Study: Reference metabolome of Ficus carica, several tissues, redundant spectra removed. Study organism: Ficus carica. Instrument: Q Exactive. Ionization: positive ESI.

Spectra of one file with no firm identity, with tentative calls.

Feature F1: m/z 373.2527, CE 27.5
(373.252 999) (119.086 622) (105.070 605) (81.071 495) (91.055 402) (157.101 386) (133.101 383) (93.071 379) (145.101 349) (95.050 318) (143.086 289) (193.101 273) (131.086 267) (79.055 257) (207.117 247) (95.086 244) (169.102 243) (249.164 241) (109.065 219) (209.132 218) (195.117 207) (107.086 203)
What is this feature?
By mass alone: 169.102 C13H13+, 157.101 C12H13+, 145.101 C11H13+, 143.086 C11H11+, 133.101 C10H13+, 131.086 C10H11+, 119.086 C9H11+, 109.065 C7H9O+, 107.086 C8H11+, 105.070 C8H9+, 95.050 C6H7O+, 93.071 C7H9+, 91.055 C7H7+. Commonly read as 91.055 (benzyl or tropylium), though other structures fit.

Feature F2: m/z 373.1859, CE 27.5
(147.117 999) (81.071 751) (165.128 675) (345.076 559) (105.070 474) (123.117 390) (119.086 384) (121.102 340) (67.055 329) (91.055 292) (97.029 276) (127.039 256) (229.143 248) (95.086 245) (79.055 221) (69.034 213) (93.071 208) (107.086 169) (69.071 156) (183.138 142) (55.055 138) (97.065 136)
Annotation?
Ion formula probably C18H29O8+.
Annotated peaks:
- 55.055 C4H7+
- 67.055 C5H7+
- 69.034 C4H5O+
- 69.071 C5H9+
- 79.055 C6H7+
- 81.071 C6H9+
- 91.055 C7H7+
- 93.071 C7H9+
- 95.086 C7H11+
- 97.029 C5H5O2+
- 97.065 C6H9O+
- 105.070 C8H9+
- 107.086 C8H11+
- 119.086 C9H11+
- 121.102 C9H13+
- 123.117 C9H15+
- 127.039 C6H7O3+
- 147.117 C11H15+
- 165.128 C11H17O+
- 183.138 C11H19O2+
- 229.143 C12H21O4+

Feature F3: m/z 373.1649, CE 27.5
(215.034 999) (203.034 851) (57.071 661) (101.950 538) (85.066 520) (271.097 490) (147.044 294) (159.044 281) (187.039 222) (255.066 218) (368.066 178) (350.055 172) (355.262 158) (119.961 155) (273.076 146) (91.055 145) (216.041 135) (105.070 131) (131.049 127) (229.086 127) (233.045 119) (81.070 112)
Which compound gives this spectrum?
Ion C21H25O6+, likely [M+H]+ of C21H24O6; structure open.
Ranked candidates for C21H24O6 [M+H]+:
- Isovaleryl alkannin, CC(C)=CCC(OC(=O)CC(C)C)C1=CC(=O)c2c(O)ccc(O)c2C1=O, p=30%
- CCC(C)C(=O)OC(CC=C(C)C)C1=CC(=O)c2c(O)ccc(O)c2C1=O, p=10%
- CCCCC(=O)OC(CC=C(C)C)c1cc(O)c2c(c1O)C(=O)C=CC2=O, p=5%
- none of these, p=55%
Annotated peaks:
- 57.071 C4H9+
- 81.070 C6H9+
- 85.066 C5H9O+
- 91.055 C7H7+
- 105.070 C8H9+
- 131.049 C9H7O+
- 147.044 C9H7O2+
- 159.044 C10H7O2+
- 187.039 C11H7O3+
- 203.034 C11H7O4+
- 215.034 C12H7O4+
- 216.041 C12H8O4+•
- 229.086 C14H13O3+
- 233.045 C12H9O5+
- 255.066 C15H11O4+
- 271.097 C16H15O4+
- 273.076 C15H13O5+

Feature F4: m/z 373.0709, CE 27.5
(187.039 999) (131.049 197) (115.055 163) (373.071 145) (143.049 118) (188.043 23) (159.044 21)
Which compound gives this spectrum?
The ion at 187.039 would be the monomer if this is a proton-bound dimer. Candidate ion formulas, none certain: C22H13O6+ 0.88; C14H17N2O8S+ 0.10. If C22H13O6+: fragment formulas: 187.039 C11H7O3+, 143.049 C10H7O+.

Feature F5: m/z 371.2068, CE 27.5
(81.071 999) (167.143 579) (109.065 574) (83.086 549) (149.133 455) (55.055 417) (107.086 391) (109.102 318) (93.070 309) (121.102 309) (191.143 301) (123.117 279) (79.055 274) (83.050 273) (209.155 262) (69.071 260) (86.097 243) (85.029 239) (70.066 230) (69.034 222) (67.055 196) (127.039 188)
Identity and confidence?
Losses from the precursor: C6H10O5 to 209.155, C6H12O6 to 191.143. By mass alone: 167.143 C11H19O+, 149.133 C11H17+, 127.039 C6H7O3+, 123.117 C9H15+, 121.102 C9H13+, 109.102 C8H13+, 109.065 C7H9O+, 107.086 C8H11+, 93.070 C7H9+, 86.097 C5H12N+, 83.050 C5H7O+. Commonly read as 86.097 (leucine or isoleucine immonium), though other structures fit.

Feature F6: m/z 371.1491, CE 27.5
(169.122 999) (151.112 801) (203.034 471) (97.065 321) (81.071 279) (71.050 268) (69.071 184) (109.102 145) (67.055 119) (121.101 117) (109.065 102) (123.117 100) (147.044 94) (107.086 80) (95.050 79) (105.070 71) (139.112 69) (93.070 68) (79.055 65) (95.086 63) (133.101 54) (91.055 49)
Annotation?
Ion C21H23O6+, likely [M+H]+ of C21H22O6; structure open.
Annotated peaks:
- 67.055 C5H7+
- 69.071 C5H9+
- 71.050 C4H7O+
- 79.055 C6H7+
- 81.071 C6H9+
- 91.055 C7H7+
- 93.070 C7H9+
- 95.050 C6H7O+
- 95.086 C7H11+
- 97.065 C6H9O+
- 105.070 C8H9+
- 107.086 C8H11+
- 109.065 C7H9O+
- 109.102 C8H13+
- 121.101 C9H13+
- 123.117 C9H15+
- 133.101 C10H13+
- 139.112 C9H15O+
- 147.044 C9H7O2+
- 151.112 C10H15O+
- 169.122 C10H17O2+
- 203.034 C11H7O4+

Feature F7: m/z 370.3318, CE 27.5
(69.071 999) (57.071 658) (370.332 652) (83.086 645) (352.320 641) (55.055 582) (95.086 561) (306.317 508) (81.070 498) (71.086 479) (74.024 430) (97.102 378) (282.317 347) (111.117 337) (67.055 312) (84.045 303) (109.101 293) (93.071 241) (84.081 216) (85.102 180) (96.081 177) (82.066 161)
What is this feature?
Ion C22H44NO3+, likely [M+H]+ of C22H43NO3; structure open.
Annotated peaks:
- 55.055 C4H7+
- 57.071 C4H9+
- 67.055 C5H7+
- 69.071 C5H9+
- 71.086 C5H11+
- 74.024 C2H4NO2+
- 81.070 C6H9+
- 82.066 C5H8N+
- 83.086 C6H11+
- 84.045 C4H6NO+
- 84.081 C5H10N+
- 85.102 C6H13+
- 93.071 C7H9+
- 95.086 C7H11+
- 96.081 C6H10N+
- 97.102 C7H13+
- 109.101 C8H13+
- 111.117 C8H15+
- 282.317 C19H40N+
- 306.317 C21H40N+
- 370.332 C22H44NO3+ (precursor)

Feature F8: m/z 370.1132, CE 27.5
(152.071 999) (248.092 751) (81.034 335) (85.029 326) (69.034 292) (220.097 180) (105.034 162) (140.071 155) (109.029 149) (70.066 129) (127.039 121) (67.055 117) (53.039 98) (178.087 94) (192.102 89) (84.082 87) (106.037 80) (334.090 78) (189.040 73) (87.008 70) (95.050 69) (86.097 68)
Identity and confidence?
Ion formula probably C16H20NO9+.
Annotated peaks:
- 53.039 C4H5+
- 67.055 C5H7+
- 69.034 C4H5O+
- 70.066 C4H8N+
- 81.034 C5H5O+
- 84.082 C5H10N+
- 85.029 C4H5O2+
- 86.097 C5H12N+
- 87.008 C3H3O3+
- 95.050 C6H7O+
- 105.034 C7H5O+
- 109.029 C6H5O2+
- 127.039 C6H7O3+
- 140.071 C7H10NO2+
- 152.071 C8H10NO2+
- 178.087 C10H12NO2+
- 189.040 C7H9O6+
- 192.102 C11H14NO2+
- 220.097 C12H14NO3+
- 248.092 C13H14NO4+

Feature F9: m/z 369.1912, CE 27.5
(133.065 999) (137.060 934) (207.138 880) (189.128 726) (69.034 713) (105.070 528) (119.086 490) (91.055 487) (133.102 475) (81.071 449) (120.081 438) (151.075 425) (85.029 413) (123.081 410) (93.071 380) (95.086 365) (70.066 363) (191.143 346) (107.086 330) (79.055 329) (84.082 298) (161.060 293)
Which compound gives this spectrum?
Losses from the precursor: C6H10O5 to 207.138, C6H12O6 to 189.128. By mass alone: 133.102 C10H13+, 123.081 C8H11O+, 120.081 C8H10N+, 119.086 C9H11+, 107.086 C8H11+, 105.070 C8H9+, 95.086 C7H11+, 85.029 C4H5O2+, 79.055 C6H7+. Commonly read as 120.081 (phenylalanine immonium), though other structures fit.

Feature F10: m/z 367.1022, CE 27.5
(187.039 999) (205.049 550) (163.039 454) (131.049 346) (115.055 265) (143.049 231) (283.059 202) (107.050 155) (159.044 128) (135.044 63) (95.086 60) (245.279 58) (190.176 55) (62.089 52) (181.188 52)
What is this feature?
Likely Isopsoralenoside, O=C(O)C=Cc1ccc2occc2c1OC1OC(CO)C(O)C(O)C1O or a close isomer (C17H18O9, [M+H]+).
Ranked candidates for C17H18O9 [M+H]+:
- Isopsoralenoside, O=C(O)C=Cc1ccc2occc2c1OC1OC(CO)C(O)C(O)C1O, p=47%
- Psoralenoside, O=C(O)C=Cc1cc2ccoc2cc1OC1OC(CO)C(O)C(O)C1O, p=38%
- 3-acetyl-7-glucopyranosyloxycoumarin, CC(=O)c1cc2ccc(OC3OC(CO)C(O)C(O)C3O)cc2oc1=O, p=3%
- none of these, p=12%
Annotated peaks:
- 95.086 C7H11+
- 107.050 C7H7O+
- 115.055 C9H7+
- 131.049 C9H7O+
- 135.044 C8H7O2+
- 143.049 C10H7O+
- 159.044 C10H7O2+
- 163.039 C9H7O3+
- 187.039 C11H7O3+
- 205.049 C11H9O4+

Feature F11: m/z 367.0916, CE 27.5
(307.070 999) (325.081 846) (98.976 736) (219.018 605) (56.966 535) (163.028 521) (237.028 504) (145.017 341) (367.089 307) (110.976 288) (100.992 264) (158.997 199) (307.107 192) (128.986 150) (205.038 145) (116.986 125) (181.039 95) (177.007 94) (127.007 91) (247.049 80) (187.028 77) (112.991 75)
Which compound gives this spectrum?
Likely calcium adduct ion: CaC12H23O10+.

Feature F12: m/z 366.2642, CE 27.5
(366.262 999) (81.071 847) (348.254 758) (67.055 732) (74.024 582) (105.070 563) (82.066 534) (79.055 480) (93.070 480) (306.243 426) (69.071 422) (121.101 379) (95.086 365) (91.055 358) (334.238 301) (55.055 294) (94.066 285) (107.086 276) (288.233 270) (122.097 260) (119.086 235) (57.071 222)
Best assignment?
Losses from the precursor: H2O to 348.254, CH4O to 334.238, C2H4O2 to 306.243. By mass alone: 122.097 C8H12N+, 121.101 C9H13+, 119.086 C9H11+, 107.086 C8H11+, 105.070 C8H9+, 95.086 C7H11+, 94.066 C6H8N+, 93.070 C7H9+, 91.055 C7H7+, 79.055 C6H7+, 74.024 C2H4NO2+, 69.071 C5H9+. Commonly read as 91.055 (benzyl or tropylium), though other structures fit.

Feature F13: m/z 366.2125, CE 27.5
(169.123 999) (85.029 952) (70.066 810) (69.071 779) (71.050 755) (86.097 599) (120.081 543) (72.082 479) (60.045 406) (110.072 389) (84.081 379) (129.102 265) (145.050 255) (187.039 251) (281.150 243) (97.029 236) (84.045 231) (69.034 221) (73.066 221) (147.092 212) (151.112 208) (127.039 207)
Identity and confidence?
Ion formula probably C16H32NO8+.
Annotated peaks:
- 69.034 C4H5O+
- 69.071 C5H9+
- 71.050 C4H7O+
- 73.066 C4H9O+
- 85.029 C4H5O2+
- 97.029 C5H5O2+
- 127.039 C6H7O3+
- 145.050 C6H9O4+
- 151.112 C10H15O+
- 169.123 C10H17O2+
- 187.039 C11H7O3+

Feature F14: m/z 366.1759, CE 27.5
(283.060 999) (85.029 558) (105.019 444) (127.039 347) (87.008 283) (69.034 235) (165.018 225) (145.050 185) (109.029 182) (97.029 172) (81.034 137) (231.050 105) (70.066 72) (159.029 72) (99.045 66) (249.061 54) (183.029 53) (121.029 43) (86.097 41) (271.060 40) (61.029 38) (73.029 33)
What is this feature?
By mass alone: 159.029 C6H7O5+, 145.050 C6H9O4+, 127.039 C6H7O3+, 109.029 C6H5O2+, 105.019 C3H5O4+, 99.045 C5H7O2+, 97.029 C5H5O2+, 85.029 C4H5O2+.

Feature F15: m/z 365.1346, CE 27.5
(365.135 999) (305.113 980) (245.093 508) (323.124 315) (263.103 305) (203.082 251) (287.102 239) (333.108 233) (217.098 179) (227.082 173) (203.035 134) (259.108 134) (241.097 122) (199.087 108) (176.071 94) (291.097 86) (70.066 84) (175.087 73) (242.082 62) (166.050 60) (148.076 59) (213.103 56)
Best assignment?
Ion C17H21N2O7+, likely [M+H]+ of C17H20N2O7; structure open.
Annotated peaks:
- 70.066 C4H8N+
- 148.076 C9H10NO+
- 166.050 C8H8NO3+
- 175.087 C10H11N2O+
- 176.071 C10H10NO2+
- 199.087 C12H11N2O+
- 203.035 C11H7O4+
- 203.082 C11H11N2O2+
- 213.103 C13H13N2O+
- 217.098 C12H13N2O2+
- 227.082 C13H11N2O2+
- 241.097 C14H13N2O2+
- 242.082 C14H12NO3+
- 245.093 C13H13N2O3+
- 259.108 C14H15N2O3+
- 263.103 C13H15N2O4+
- 287.102 C15H15N2O4+
- 291.097 C14H15N2O5+
- 305.113 C15H17N2O5+
- 323.124 C15H19N2O6+
- 333.108 C16H17N2O6+
- 365.135 C17H21N2O7+ (precursor)
